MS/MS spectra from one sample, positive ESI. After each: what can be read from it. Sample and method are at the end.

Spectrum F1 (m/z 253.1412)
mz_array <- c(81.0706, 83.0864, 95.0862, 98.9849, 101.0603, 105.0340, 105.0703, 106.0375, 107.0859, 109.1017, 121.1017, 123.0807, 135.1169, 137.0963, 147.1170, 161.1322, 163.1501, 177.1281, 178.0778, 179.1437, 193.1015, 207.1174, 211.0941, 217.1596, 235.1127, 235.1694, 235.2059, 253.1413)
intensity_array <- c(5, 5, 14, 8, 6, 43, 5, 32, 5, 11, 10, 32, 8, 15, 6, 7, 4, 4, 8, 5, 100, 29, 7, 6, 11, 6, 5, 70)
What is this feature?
Best ion formula, uncertain: C12H22NaO4+. A better scan would help confirm this. Observed at 587 s.

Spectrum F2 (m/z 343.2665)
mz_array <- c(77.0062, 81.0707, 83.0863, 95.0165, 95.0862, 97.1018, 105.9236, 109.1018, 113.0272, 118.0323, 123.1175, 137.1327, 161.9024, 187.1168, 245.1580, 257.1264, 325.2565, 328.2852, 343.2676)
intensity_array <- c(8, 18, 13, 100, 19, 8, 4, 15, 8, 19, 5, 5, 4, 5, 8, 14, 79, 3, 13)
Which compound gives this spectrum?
Fragment formulas: 325.2565 C20H37OS+, 95.0165 C2H7O2S+. Likely formula C20H38O2S ([M+H]+, ion C20H39O2S+). Observed at 589 s.
Possible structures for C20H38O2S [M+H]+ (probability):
CCCCCC=CCC=CCCCCCCCCS(=O)CCO (in silico) (0.18)
not listed (0.82)

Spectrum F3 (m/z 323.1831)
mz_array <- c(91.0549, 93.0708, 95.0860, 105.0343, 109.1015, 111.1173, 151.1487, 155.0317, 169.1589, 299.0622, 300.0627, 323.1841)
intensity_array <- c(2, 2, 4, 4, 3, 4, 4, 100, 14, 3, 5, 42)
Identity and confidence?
Best ion formula, uncertain: C16H28NaO5+. Observed at 594 s.

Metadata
Source given for the study: environmental samples
Acquired on: Q Exactive
Preparation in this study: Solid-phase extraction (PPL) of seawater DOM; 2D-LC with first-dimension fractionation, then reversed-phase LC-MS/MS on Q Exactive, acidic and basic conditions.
Setting: surface seawater, pier
Material: seawater dissolved organic matter
Method: acidic mobile phase
Study: 2D-DOM I
